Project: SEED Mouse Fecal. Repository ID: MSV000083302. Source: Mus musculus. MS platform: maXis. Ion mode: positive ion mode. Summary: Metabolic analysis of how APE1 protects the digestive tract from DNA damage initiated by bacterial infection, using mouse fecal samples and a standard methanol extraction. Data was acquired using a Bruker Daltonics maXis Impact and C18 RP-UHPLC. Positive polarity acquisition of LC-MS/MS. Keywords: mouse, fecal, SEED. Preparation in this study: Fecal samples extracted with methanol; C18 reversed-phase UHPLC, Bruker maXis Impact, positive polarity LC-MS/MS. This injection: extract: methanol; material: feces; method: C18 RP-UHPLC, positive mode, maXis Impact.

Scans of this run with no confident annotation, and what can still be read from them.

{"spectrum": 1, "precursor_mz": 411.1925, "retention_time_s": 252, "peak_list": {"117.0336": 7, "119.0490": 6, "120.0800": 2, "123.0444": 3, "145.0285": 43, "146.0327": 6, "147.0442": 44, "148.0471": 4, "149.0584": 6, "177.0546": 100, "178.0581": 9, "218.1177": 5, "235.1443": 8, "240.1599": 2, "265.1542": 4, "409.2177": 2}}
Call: [M+H]+ of C23H26N2O5, probably COc1cc(C=CC(=O)NCCCCNC(=O)C=Cc2ccc(O)cc2)ccc1O. Likely class: Cinnamic acids and derivatives.
Assigned peaks: 265.1542: C14H21N2O3+ | 235.1443: C13H19N2O2+ | 218.1177: C13H16NO2+ | 177.0546: C10H9O3+ feruloyl acylium | 149.0584: C9H9O2+ | 147.0442: C9H7O2+ coumaroyl acylium | 145.0285: C9H5O2+ | 119.0490: C8H7O+ | 117.0336: C8H5O+
Structure candidates for C23H26N2O5 [M+H]+, most likely first: 72% COc1cc(C=CC(=O)NCCCCNC(=O)C=Cc2ccc(O)cc2)ccc1O | 4% Coumaroyl feruloylputrescine, COc1cc(C=CC(=O)N(CCCCN)C(=O)C=Cc2ccc(O)cc2)ccc1O | 24% none of these

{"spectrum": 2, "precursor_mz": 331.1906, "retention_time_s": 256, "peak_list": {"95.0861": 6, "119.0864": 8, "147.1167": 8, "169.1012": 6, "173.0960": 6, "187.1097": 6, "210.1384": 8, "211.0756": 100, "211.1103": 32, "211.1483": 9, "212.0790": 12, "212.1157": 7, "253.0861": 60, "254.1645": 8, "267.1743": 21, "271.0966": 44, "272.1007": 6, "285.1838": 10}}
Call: Ion formula probably C20H27O4+. A better scan would help confirm this. Much of the strong signal is not assigned to this ion.

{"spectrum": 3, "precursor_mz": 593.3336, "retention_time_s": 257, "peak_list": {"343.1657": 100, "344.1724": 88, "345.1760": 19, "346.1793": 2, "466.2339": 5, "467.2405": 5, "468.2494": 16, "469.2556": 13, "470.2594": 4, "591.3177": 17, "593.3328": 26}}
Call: C33H45N4O6+; most likely C33H44N4O6 as [M+H]+. No structure assigned. Likely class: Tetrapyrroles and derivatives. A better scan would help confirm this.
Assigned peaks: 593.3328: C33H45N4O6+ precursor | 469.2556: C28H37O6+ | 467.2405: C28H35O6+ | 344.1724: C22H22N3O+
Structure candidates for C33H44N4O6 [M+H]+, most likely first: 10% CCC1=C(C)C(=O)NC1CC1=NC(=Cc2[nH]c(CC3NC(=O)C(CC)C3C)c(C)c2CCC(=O)O)C(CCC(=O)O)=C1C (in silico) | 3% CCC=C(C)C(Cc1[nH]c(C=C2N=C(CC3NC(=O)C(C)=C3CC)C(C)=C2CCC(=O)O)c(CCC(=O)O)c1C)NC=O | 87% none of these

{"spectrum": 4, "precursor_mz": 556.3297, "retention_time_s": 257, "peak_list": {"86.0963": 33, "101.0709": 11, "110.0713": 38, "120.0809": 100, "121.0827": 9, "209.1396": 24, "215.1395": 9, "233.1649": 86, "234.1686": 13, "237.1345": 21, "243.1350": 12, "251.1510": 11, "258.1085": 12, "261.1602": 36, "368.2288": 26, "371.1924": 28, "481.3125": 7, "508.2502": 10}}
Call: By mass alone: 101.0709 C4H9N2O+, 86.0963 C5H12N+.

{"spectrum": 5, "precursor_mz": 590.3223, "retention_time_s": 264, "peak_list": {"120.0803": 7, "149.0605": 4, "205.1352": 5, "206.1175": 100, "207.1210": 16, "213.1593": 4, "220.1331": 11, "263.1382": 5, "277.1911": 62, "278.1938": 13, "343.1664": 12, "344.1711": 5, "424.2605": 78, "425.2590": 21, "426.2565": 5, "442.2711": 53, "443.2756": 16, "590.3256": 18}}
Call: C34H44N3O6+; most likely C34H43N3O6 as [M+H]+. No structure assigned.
Assigned peaks: 590.3256: C34H44N3O6+ precursor | 263.1382: C14H19N2O3+ | 220.1331: C13H18NO2+ | 206.1175: C12H16NO2+ | 205.1352: C12H17N2O+ | 149.0605: C9H9O2+ | 120.0803: C8H10N+
Structure candidates for C34H43N3O6 [M+H]+, most likely first: 20% O=C(CCc1ccc(O)cc1)NCCCCN(CCCNC(=O)CCc1ccc(O)cc1)C(=O)CCc1ccc(O)cc1 (in silico) | 80% none of these

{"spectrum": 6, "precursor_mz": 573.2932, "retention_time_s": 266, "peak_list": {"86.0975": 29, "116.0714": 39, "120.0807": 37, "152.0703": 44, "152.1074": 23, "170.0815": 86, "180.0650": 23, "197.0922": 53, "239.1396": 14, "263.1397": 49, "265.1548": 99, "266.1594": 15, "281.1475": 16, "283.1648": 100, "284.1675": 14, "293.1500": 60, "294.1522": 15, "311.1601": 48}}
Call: Ion formula probably C34H41N2O6+. This ion alone may not settle the call.
Assigned peaks: 283.1648: C14H23N2O4+ | 281.1475: C14H21N2O4+ | 197.0922: C9H13N2O3+ | 180.0650: C9H10NO3+ | 170.0815: C8H12NO3+ | 152.1074: C9H14NO+ | 152.0703: C8H10NO2+ | 120.0807: C8H10N+ | 116.0714: C5H10NO2+ | 86.0975: C5H12N+

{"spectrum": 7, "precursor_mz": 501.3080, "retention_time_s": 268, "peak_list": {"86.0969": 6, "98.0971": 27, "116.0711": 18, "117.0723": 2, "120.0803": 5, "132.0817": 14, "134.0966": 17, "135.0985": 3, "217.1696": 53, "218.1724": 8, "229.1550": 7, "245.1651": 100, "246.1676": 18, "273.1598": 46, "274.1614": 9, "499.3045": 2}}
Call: By mass alone: 116.0711 C5H10NO2+, 98.0971 C6H12N+, 86.0969 C5H12N+.

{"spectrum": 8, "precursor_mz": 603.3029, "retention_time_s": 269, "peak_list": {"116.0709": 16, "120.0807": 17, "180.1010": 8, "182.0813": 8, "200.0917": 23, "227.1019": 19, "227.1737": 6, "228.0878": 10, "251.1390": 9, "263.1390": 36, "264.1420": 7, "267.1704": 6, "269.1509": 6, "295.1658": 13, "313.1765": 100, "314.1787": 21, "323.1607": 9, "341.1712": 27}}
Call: Ion formula probably C30H43N4O9+.
Assigned peaks: 251.1390: C13H19N2O3+ | 228.0878: C10H14NO5+ | 227.1737: C12H23N2O2+ | 227.1019: C10H15N2O4+ | 200.0917: C9H14NO4+ | 182.0813: C9H12NO3+ | 180.1010: C10H14NO2+ | 120.0807: C8H10N+ | 116.0709: C5H10NO2+

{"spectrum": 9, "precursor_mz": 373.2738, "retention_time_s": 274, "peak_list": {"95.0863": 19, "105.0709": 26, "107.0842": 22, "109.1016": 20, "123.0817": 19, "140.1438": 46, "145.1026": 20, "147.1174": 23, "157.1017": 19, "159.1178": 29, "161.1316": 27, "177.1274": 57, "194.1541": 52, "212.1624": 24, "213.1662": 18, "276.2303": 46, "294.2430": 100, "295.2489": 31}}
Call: Ion formula probably C24H37O3+.
Assigned peaks: 177.1274: C12H17O+ | 161.1316: C12H17+ | 159.1178: C12H15+ | 157.1017: C12H13+ | 147.1174: C11H15+ | 123.0817: C8H11O+ | 109.1016: C8H13+ | 107.0842: C8H11+ | 105.0709: C8H9+ | 95.0863: C7H11+

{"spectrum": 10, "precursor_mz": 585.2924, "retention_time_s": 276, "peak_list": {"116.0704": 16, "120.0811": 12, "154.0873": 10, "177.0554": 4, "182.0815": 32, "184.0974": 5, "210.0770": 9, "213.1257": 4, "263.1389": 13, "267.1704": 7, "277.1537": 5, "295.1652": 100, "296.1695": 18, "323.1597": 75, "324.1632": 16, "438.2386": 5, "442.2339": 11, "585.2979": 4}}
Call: C30H41N4O8+; most likely C30H40N4O8 as [M+H]+. No structure assigned.
Assigned peaks: 438.2386: C25H32N3O4+ | 277.1537: C15H21N2O3+ | 263.1389: C14H19N2O3+ | 213.1257: C15H17O+ | 210.0770: C10H12NO4+ | 184.0974: C9H14NO3+ | 182.0815: C9H12NO3+ | 177.0554: C10H9O3+ | 154.0873: C8H12NO2+ | 120.0811: C8H10N+ | 116.0704: C5H10NO2+

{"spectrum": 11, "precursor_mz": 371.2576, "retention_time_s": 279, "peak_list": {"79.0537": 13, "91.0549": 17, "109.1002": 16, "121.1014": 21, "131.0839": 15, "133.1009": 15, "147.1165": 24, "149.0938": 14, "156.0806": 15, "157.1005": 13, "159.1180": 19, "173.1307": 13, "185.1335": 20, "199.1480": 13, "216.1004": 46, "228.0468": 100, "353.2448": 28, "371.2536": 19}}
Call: Ion formula probably C24H35O3+.
Assigned peaks: 371.2536: C24H35O3+ precursor | 353.2448: C24H33O2+ | 199.1480: C15H19+ | 185.1335: C14H17+ | 173.1307: C13H17+ | 159.1180: C12H15+ | 157.1005: C12H13+ | 149.0938: C10H13O+ | 147.1165: C11H15+ | 133.1009: C10H13+ | 131.0839: C10H11+ | 121.1014: C9H13+ | 109.1002: C8H13+ | 91.0549: C7H7+ | 79.0537: C6H7+

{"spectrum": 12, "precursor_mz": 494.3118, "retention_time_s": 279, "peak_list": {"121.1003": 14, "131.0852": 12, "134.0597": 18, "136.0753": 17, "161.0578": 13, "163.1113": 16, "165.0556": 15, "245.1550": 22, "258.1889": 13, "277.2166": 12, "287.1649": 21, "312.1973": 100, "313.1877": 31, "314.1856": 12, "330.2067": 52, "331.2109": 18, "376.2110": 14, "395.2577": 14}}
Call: C27H44NO7+; most likely C27H43NO7 as [M+H]+. No structure assigned. A better scan would help confirm this.
Assigned peaks: 395.2577: C26H35O3+ | 376.2110: C21H30NO5+ | 330.2067: C20H28NO3+ | 312.1973: C13H30NO7+ | 287.1649: C18H23O3+ | 277.2166: C18H29O2+ | 245.1550: C16H21O2+ | 165.0556: C9H9O3+ | 163.1113: C11H15O+ | 161.0578: C10H9O2+ | 136.0753: C8H10NO+ | 134.0597: C8H8NO+ | 131.0852: C10H11+ | 121.1003: C9H13+

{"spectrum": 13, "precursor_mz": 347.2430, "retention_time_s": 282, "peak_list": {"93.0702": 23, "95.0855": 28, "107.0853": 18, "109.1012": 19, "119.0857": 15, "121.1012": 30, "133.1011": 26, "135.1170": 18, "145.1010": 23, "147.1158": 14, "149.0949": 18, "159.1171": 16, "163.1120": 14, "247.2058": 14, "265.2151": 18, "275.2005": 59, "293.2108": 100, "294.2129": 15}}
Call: C18H35O6+; most likely C18H34O6 as [M+H]+. No structure assigned.
Assigned peaks: 293.2108: C18H29O3+ | 275.2005: C18H27O2+ | 265.2151: C17H29O2+ | 247.2058: C17H27O+ | 163.1120: C11H15O+ | 159.1171: C12H15+ | 149.0949: C10H13O+ | 147.1158: C11H15+ | 145.1010: C11H13+ | 135.1170: C10H15+ | 133.1011: C10H13+ | 121.1012: C9H13+ | 119.0857: C9H11+ | 109.1012: C8H13+ | 107.0853: C8H11+ | 95.0855: C7H11+ | 93.0702: C7H9+
Structure candidates for C18H34O6 [M+H]+, most likely first: 30% Phloionic acid, O=C(O)CCCCCCCC(O)C(O)CCCCCCCC(=O)O | 70% none of these

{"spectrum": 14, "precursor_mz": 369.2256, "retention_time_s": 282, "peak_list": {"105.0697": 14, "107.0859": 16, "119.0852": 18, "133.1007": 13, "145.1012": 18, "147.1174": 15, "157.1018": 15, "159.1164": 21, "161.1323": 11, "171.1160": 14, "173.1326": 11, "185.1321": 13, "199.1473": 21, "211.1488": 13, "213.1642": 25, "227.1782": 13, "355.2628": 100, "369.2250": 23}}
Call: Ion formula probably C20H33O6+. This ion alone may not settle the call.
Assigned peaks: 369.2250: C20H33O6+ precursor | 227.1782: C17H23+ | 199.1473: C15H19+ | 185.1321: C14H17+ | 173.1326: C13H17+ | 171.1160: C13H15+ | 161.1323: C12H17+ | 159.1164: C12H15+ | 157.1018: C12H13+ | 147.1174: C11H15+ | 145.1012: C11H13+ | 133.1007: C10H13+ | 119.0852: C9H11+ | 107.0859: C8H11+ | 105.0697: C8H9+

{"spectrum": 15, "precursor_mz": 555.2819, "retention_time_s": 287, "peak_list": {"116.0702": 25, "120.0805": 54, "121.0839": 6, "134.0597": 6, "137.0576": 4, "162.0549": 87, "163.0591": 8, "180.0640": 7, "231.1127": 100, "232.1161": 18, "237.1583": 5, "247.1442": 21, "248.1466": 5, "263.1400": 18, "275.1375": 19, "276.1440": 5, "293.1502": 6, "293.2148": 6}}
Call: C29H39N4O7+; most likely C29H38N4O7 as [M+H]+. No structure assigned.
Assigned peaks: 293.2148: C12H29N4O4+ | 276.1440: C12H22NO6+ | 275.1375: C15H19N2O3+ | 247.1442: C14H19N2O2+ | 237.1583: C13H21N2O2+ | 231.1127: C13H15N2O2+ | 180.0640: C9H10NO3+ | 162.0549: C9H8NO2+ | 134.0597: C8H8NO+ | 120.0805: C8H10N+ | 116.0702: C5H10NO2+
Structure candidates for C29H38N4O7 [M+H]+, most likely first: 14% CC(C)CC(N)C(=O)NC(C(=O)NC(Cc1ccccc1)C(=O)N1CCCC1C(=O)O)C(O)c1ccc(O)cc1 (in silico) | 3% CC(C)CC(NC(=O)C(N)C(O)c1ccc(O)cc1)C(=O)NC(Cc1ccccc1)C(=O)N1CCCC1C(=O)O (in silico) | 83% none of these

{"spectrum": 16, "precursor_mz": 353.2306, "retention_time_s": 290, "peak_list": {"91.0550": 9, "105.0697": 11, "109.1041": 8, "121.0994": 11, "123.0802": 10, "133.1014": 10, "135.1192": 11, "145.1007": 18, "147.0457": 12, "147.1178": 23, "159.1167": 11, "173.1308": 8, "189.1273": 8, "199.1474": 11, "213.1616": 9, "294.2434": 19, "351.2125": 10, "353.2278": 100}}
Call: Ion formula probably C20H33O5+.
Assigned peaks: 353.2278: C20H33O5+ precursor | 189.1273: C13H17O+ | 173.1308: C13H17+ | 159.1167: C12H15+ | 147.1178: C11H15+ | 145.1007: C11H13+ | 133.1014: C10H13+ | 123.0802: C8H11O+ | 121.0994: C9H13+ | 105.0697: C8H9+ | 91.0550: C7H7+

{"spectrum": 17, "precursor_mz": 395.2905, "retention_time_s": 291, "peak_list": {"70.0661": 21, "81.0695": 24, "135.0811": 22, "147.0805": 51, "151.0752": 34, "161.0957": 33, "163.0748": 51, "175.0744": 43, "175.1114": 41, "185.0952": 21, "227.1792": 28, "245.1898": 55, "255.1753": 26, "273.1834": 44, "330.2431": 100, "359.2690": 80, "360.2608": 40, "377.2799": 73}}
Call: C22H39N2O4+; most likely C22H38N2O4 as [M+H]+. No structure assigned. A better scan would help confirm this.
Assigned peaks: 377.2799: C22H37N2O3+ | 359.2690: C22H35N2O2+ | 330.2431: C21H32NO2+ | 245.1898: C17H25O+ | 185.0952: C13H13O+ | 175.1114: C12H15O+ | 175.0744: C11H11O2+ | 163.0748: C10H11O2+ | 161.0957: C11H13O+ | 151.0752: C9H11O2+ | 147.0805: C10H11O+ | 135.0811: C9H11O+ | 81.0695: C6H9+ | 70.0661: C4H8N+

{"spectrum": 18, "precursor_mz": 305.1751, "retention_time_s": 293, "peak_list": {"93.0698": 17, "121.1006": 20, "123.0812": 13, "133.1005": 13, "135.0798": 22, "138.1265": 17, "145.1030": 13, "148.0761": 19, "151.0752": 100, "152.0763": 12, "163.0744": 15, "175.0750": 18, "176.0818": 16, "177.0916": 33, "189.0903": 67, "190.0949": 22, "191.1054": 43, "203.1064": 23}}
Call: C18H25O4+; most likely C18H24O4 as [M+H]+. No structure assigned.
Assigned peaks: 203.1064: C13H15O2+ | 191.1054: C12H15O2+ | 189.0903: C12H13O2+ | 177.0916: C11H13O2+ | 175.0750: C11H11O2+ | 163.0744: C10H11O2+ | 151.0752: C9H11O2+ | 135.0798: C9H11O+ | 133.1005: C10H13+ | 123.0812: C8H11O+ | 121.1006: C9H13+ | 93.0698: C7H9+
Structure candidates for C18H24O4 [M+H]+, most likely first: 17% CC(=CCCC1(C)CCc2cc(O)c(C)c(C)c2O1)C(=O)O (in silico) | 83% none of these

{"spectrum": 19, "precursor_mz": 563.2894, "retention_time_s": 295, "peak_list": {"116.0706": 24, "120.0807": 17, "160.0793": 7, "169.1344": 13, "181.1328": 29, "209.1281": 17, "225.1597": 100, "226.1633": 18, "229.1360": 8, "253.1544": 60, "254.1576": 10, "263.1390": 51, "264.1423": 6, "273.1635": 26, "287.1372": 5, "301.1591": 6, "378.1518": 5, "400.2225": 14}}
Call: Ion formula probably C28H43N4O6S+.
Assigned peaks: 229.1360: C11H21N2OS+ | 225.1597: C12H21N2O2+ | 209.1281: C11H17N2O2+ | 181.1328: C10H17N2O+ | 169.1344: C9H17N2O+ | 160.0793: C7H14NOS+ | 120.0807: C8H10N+ | 116.0706: C5H10NO2+

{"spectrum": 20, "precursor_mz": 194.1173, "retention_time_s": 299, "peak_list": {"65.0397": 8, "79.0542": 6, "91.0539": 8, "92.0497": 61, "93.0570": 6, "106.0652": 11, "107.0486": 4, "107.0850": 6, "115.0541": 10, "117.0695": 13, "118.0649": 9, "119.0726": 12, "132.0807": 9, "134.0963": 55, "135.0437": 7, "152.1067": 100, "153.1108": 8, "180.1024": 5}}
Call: [M+H]+ of C11H15NO2, probably fusaric acid methyl ester, CCCCc1ccc(C(=O)OC)nc1.
Assigned peaks: 180.1024: C10H14NO2+ | 152.1067: C9H14NO+ | 135.0437: C8H7O2+ | 134.0963: C9H12N+ | 132.0807: C9H10N+ | 118.0649: C8H8N+ | 117.0695: C9H9+ | 115.0541: C9H7+ | 107.0850: C8H11+ | 107.0486: C7H7O+ | 106.0652: C7H8N+ | 92.0497: C6H6N+ | 91.0539: C7H7+ | 79.0542: C6H7+ | 65.0397: C5H5+
Structure candidates for C11H15NO2 [M+H]+, most likely first: 77% fusaric acid methyl ester, CCCCc1ccc(C(=O)OC)nc1 | 23% none of these

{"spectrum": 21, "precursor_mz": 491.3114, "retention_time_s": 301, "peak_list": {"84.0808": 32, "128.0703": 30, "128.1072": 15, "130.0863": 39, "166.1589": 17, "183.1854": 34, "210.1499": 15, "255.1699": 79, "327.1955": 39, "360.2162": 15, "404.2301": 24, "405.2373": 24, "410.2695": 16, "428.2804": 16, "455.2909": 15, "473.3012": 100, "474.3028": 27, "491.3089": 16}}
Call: Ion formula probably C27H43N2O6+. A better scan would help confirm this.
Assigned peaks: 491.3089: C27H43N2O6+ precursor | 473.3012: C27H41N2O5+ | 455.2909: C27H39N2O4+ | 428.2804: C26H38NO4+ | 410.2695: C26H36NO3+ | 360.2162: C21H30NO4+ | 327.1955: C21H27O3+ | 255.1699: C13H23N2O3+ | 210.1499: C12H20NO2+ | 183.1854: C11H23N2+ | 166.1589: C11H20N+ | 130.0863: C6H12NO2+ | 128.1072: C7H14NO+ | 128.0703: C6H10NO2+ | 84.0808: C5H10N+

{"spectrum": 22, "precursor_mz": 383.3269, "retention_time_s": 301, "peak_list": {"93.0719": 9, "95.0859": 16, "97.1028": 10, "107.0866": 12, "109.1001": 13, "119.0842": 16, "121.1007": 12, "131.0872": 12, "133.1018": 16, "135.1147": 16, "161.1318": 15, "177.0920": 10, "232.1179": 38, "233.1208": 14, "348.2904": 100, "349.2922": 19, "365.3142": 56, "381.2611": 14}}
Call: C22H43N2O3+; most likely C22H42N2O3 as [M+H]+. No structure assigned. A better scan would help confirm this.
Assigned peaks: 365.3142: C22H41N2O2+ | 348.2904: C22H38NO2+ | 177.0920: C11H13O2+ | 161.1318: C12H17+ | 135.1147: C10H15+ | 133.1018: C10H13+ | 121.1007: C9H13+ | 119.0842: C9H11+ | 109.1001: C8H13+ | 107.0866: C8H11+ | 95.0859: C7H11+

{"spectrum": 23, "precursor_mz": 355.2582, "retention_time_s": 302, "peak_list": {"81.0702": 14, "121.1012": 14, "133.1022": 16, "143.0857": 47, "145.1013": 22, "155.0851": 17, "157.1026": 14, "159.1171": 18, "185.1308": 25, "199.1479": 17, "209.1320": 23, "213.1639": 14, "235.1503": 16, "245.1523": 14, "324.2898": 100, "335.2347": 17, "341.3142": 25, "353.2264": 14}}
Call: Ion formula probably C24H35O2+. A better scan would help confirm this.
Assigned peaks: 245.1523: C16H21O2+ | 213.1639: C16H21+ | 209.1320: C16H17+ | 199.1479: C15H19+ | 185.1308: C14H17+ | 159.1171: C12H15+ | 155.0851: C12H11+ | 145.1013: C11H13+ | 143.0857: C11H11+ | 133.1022: C10H13+ | 121.1012: C9H13+ | 81.0702: C6H9+
Structure candidates for C24H38O4 [M+H-2H2O]+, most likely first: 8% Apocholic acid, CC(CCC(=O)O)C1CCC2=C3CCC4CC(O)CCC4(C)C3CC(O)C21C | 4% 3a,7k-chenodeoxy-cholic-acid, CC(CCC(=O)O)C1CCC2C3C(=O)CC4CC(O)CCC4(C)C3CCC12C | 3% 7-Ketoisodeoxycholic acid, CC(CCC(=O)O)C1CCC2C3C(=O)CC4CCCCC4(C)C3CC(O)C12C | 85% none of these

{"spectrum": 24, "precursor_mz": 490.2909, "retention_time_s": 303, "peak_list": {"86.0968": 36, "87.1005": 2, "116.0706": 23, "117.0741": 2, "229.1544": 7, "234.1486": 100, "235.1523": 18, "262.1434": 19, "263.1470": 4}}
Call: By mass alone: 116.0706 C5H10NO2+, 86.0968 C5H12N+. Tentative formulas, best first: C26H40N3O6+ (score 0.11, explains 87%).

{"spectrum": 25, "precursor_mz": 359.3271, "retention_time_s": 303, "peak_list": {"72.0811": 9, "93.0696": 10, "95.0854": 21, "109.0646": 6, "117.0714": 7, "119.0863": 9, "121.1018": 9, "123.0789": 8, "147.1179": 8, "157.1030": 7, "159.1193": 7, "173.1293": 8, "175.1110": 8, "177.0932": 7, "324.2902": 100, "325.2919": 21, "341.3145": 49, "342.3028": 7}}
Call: C20H43N2O3+; most likely C20H42N2O3 as [M+H]+. No structure assigned. A better scan would help confirm this.
Assigned peaks: 342.3028: C20H40NO3+ | 341.3145: C20H41N2O2+ | 324.2902: C20H38NO2+ | 175.1110: C12H15O+ | 173.1293: C8H17N2O2+ | 147.1179: C11H15+ | 123.0789: C8H11O+ | 121.1018: C9H13+ | 119.0863: C9H11+ | 109.0646: C7H9O+ | 95.0854: C7H11+ | 93.0696: C7H9+ | 72.0811: C4H10N+
Structure candidates for C20H42N2O3 [M+H]+, most likely first: 8% NCCCCNC(=O)CCCCCCCCC(O)CCCCCCO (in silico) | 7% NCCCCNC(=O)CCCCCCCC(O)CCCCCCCO (in silico) | 85% none of these
